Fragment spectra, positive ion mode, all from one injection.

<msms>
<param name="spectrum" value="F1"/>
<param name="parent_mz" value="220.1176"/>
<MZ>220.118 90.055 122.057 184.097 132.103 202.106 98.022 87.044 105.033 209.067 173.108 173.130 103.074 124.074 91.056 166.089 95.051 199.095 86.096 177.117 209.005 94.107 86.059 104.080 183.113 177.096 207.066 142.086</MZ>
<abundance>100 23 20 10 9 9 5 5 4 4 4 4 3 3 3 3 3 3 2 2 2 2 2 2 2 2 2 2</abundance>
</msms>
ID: Tentatively pantothenic acid, CC(C)(CO)C(O)C(=O)NCCC(=O)O (C9H17NO5, [M+H]+). Observed at 0.6 min.
Chance of each structure for C9H17NO5 [M+H]+: pantothenic acid, CC(C)(CO)C(O)C(=O)NCCC(=O)O: 0.58; something else: 0.42
Peak formulas, by exact mass: 86.096 C5H12N+; 87.044 C4H7O2+; 90.055 C3H8NO2+; 105.033 C7H5O+; 142.086 C7H12NO2+ loss of C2H6O3; 184.097 C9H14NO3+ loss of 2 H2O; 220.118 C9H18NO5+ precursor

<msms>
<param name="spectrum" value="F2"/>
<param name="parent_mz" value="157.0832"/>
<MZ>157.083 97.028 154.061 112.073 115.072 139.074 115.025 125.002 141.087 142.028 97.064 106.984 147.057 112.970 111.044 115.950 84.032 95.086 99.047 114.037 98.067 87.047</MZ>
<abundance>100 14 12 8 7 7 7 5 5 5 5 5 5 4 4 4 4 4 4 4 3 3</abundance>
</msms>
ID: Precursor loses C2H2O to 115.072. Low-mass fragments fit 111.044 C6H7O2+, 97.028 C5H5O2+. Observed at 0.6 min.

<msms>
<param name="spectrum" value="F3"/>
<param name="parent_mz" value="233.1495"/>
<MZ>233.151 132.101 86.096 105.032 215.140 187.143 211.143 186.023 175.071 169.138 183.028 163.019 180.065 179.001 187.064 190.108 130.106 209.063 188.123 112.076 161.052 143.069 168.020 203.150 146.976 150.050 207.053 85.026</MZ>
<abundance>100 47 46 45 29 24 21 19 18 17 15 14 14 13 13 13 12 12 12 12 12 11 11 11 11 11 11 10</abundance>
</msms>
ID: Likely formula C10H20N2O4 ([M+H]+, ion C10H21N2O4+). Observed at 0.6 min.

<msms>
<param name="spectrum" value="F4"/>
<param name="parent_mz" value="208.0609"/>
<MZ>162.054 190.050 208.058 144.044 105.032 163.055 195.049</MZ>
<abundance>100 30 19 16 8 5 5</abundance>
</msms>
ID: Likely formula C10H9NO4 ([M+H]+, ion C10H10NO4+). This scan alone may not settle the call. Observed at 0.6 min.
Peak formulas, by exact mass: 105.032 C7H5O+; 144.044 C9H6NO+ loss of CH2O2 + H2O; 162.054 C9H8NO2+ loss of CH2O2; 190.050 C10H8NO3+ loss of H2O; 208.058 C10H10NO4+ precursor

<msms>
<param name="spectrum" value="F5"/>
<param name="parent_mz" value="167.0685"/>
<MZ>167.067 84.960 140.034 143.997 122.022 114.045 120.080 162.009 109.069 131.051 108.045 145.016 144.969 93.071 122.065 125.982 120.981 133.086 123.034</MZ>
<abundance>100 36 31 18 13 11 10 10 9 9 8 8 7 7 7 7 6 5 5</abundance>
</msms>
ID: Reads as inorganic or metal-containing ion. This scan alone may not settle the call. Observed at 0.7 min.

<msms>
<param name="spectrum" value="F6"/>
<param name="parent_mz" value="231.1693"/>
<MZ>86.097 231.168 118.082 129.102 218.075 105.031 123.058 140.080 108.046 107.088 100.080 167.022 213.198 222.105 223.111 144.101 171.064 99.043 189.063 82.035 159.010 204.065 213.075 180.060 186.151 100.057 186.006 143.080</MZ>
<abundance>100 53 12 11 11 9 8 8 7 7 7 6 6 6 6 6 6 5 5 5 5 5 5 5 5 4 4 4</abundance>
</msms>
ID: Low-mass fragments fit 129.102 C6H13N2O+, 86.097 C5H12N+. Often a marker: 86.097 (leucine or isoleucine immonium); isomers are possible. Observed at 0.7 min.

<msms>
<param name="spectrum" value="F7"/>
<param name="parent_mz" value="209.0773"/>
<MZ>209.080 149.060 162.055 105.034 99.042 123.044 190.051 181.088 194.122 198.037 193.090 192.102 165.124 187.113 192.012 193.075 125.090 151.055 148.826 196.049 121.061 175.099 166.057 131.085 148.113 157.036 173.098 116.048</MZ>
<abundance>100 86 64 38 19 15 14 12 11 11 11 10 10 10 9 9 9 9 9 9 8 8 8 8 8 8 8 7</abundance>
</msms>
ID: Unassigned. Observed at 0.8 min.

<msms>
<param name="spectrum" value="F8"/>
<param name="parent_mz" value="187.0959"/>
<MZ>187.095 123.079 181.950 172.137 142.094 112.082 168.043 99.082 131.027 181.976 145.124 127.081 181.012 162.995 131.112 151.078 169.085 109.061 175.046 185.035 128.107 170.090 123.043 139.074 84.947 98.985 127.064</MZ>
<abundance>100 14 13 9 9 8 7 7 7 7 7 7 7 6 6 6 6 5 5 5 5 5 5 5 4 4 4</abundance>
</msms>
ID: Tentative composition C9H15O4+. This scan alone may not settle the call. Observed at 0.8 min.

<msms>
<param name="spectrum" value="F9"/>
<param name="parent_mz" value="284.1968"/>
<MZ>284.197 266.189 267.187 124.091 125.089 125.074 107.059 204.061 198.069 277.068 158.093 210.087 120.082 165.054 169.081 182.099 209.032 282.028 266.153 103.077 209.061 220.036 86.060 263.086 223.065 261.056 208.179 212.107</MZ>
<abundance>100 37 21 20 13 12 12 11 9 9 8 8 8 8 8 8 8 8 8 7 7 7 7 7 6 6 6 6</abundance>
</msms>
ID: Low-mass fragments fit 86.060 C4H8NO+. Observed at 0.8 min.

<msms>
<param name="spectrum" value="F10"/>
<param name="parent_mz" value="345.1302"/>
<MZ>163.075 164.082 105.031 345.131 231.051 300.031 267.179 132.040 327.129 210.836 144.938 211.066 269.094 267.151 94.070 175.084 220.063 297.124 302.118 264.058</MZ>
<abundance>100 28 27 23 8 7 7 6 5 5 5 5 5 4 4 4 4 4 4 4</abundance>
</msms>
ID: Tentative composition C17H22NaO6+. This scan alone may not settle the call. Observed at 0.8 min.
Peak formulas, by exact mass: 105.031 C5H6NaO+; 163.075 C10H11O2+; 345.131 C17H22NaO6+ precursor

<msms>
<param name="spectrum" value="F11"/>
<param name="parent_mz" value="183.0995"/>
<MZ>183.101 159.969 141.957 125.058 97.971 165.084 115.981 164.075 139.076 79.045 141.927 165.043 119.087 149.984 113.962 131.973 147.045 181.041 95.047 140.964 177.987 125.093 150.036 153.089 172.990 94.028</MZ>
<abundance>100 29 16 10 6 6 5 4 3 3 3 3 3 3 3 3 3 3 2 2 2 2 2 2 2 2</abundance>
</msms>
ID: Reads as inorganic or metal-containing ion. This scan alone may not settle the call. Observed at 0.9 min.

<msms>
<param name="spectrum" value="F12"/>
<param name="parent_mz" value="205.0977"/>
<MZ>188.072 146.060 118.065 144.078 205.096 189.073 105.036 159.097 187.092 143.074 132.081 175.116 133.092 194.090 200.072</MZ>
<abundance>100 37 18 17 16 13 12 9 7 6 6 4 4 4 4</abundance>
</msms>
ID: Ion formula C11H13N2O2+; adduct and structure open. This scan alone may not settle the call. Observed at 0.9 min.

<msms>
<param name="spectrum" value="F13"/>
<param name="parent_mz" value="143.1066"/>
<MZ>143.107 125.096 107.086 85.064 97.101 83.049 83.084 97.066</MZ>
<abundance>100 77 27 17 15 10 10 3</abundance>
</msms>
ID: Likely formula C8H14O2 ([M+H]+, ion C8H15O2+). Observed at 0.9 min.
Peak formulas, by exact mass: 83.049 C5H7O+ loss of C3H8O; 85.064 C5H9O+ loss of C3H6O; 97.101 C7H13+ loss of CH2O2; 107.086 C8H11+ loss of 2 H2O; 125.096 C8H13O+ loss of H2O; 143.107 C8H15O2+ precursor

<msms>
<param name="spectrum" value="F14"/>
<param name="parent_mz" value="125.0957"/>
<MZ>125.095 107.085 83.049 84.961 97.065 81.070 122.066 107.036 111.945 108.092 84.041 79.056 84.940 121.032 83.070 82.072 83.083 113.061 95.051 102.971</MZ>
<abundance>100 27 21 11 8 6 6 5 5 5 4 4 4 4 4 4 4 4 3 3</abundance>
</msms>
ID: Ion formula C8H13O+; adduct and structure open. This scan alone may not settle the call. Observed at 0.9 min.

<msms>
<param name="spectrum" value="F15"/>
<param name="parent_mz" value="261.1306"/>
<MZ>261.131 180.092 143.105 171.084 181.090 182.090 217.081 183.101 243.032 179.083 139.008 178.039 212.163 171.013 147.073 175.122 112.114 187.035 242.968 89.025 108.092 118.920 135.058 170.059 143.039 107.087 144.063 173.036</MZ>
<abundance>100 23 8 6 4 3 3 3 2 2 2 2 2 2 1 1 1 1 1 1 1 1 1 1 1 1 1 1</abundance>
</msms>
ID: Tentative composition C10H22NaO6+. Another ion of the same compound would help confirm this. Observed at 0.9 min.

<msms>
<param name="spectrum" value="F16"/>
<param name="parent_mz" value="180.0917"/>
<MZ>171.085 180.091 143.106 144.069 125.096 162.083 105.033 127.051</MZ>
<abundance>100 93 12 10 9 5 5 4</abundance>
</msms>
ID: Unknown. Observed at 1.0 min.

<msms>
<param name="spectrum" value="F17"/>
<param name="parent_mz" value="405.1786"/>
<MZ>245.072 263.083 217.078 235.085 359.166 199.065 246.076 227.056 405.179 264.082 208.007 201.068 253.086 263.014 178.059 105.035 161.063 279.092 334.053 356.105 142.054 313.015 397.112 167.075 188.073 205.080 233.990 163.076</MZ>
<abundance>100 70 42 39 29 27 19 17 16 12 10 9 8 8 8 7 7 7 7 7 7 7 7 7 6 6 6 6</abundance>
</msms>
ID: Tentative composition C22H26N2NaO4+. Observed at 1.0 min.

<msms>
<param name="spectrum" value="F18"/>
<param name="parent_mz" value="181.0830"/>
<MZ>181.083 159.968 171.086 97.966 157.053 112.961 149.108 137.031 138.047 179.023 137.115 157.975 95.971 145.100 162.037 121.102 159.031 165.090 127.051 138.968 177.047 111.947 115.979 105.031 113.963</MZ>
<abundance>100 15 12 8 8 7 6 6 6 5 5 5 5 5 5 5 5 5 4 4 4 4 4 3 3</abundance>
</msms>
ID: Reads as inorganic or metal-containing ion. This scan alone may not settle the call. Observed at 1.0 min.

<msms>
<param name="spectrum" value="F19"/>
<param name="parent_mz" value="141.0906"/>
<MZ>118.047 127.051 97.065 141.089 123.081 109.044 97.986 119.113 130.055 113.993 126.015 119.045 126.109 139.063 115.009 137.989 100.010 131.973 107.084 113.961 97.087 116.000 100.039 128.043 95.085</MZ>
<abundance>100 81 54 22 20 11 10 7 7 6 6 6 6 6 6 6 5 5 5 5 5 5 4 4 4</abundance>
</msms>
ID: Ion formula C8H13O2+; adduct and structure open. This scan alone may not settle the call. Much of the strong signal is not assigned to this ion. Observed at 1.0 min.

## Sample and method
Source: Homo sapiens
Acquired on: maXis
Study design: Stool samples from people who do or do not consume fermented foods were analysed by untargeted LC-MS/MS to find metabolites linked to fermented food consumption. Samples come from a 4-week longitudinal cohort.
Sample: material: feces
Study: Danone fermentation study
Keywords: fecal, fermentation, fermented foods
MassIVE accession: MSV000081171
